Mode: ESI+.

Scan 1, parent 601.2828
201.0369 / 9 (C6H10NaO6+); 207.1342 / 6; 214.9266 / 2; 261.1831 / 10 (C15H26NaO2+); 277.1772 / 89 (C15H26NaO3+); 347.0940 / 9 (C12H20NaO10+); 363.0439 / 3; 363.0894 / 52 (C12H20NaO11+); 365.1053 / 19 (C12H22NaO11+); 393.2599 / 2; 439.2298 / 5 (C21H36NaO8+); 601.2828 / 100 (C27H46NaO13+ precursor)
Identity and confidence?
Tentative composition C27H46NaO13+. Retention time: 200 s.

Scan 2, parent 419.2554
60.0561 / 10; 70.0654 / 62 (C4H8N+); 72.0811 / 6 (C4H10N+); 86.0964 / 4; 98.0713 / 22 (C4H8N3+); 112.0869 / 43 (C5H10N3+); 143.1180 / 5 (C7H15N2O+); 144.0809 / 4; 147.0441 / 9; 150.1027 / 4; 158.0964 / 3; 167.0713 / 2; 168.0809 / 3; 181.0884 / 3; 184.1121 / 6 (C13H14N+); 196.1119 / 100 (C14H14N+); 213.1385 / 25 (C14H17N2+); 226.1335 / 2; 255.1595 / 6 (C15H19N4+); 257.0807 / 18; 259.1572 / 5; 272.1871 / 30 (C15H22N5+); 419.2538 / 18 (C24H31N6O+ precursor)
What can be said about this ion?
C24H31N6O+; most likely C24H30N6O as [M+H]+. No structure assigned. Retention time: 200 s.

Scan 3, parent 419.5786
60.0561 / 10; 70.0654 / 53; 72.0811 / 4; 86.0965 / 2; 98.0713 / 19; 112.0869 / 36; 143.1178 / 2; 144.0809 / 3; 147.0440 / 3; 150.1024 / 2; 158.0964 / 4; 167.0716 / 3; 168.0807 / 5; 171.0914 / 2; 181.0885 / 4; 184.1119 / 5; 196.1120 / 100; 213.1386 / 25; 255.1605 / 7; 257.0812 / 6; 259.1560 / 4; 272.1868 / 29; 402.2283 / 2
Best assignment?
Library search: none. Formula: undetermined. Small ions: 112.0869 C5H10N3+, 98.0713 C4H8N3+, 70.0654 C4H8N+. Retention time: 201 s.

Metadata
Source given for the study: environmental samples
MS platform: Q Exactive
Method: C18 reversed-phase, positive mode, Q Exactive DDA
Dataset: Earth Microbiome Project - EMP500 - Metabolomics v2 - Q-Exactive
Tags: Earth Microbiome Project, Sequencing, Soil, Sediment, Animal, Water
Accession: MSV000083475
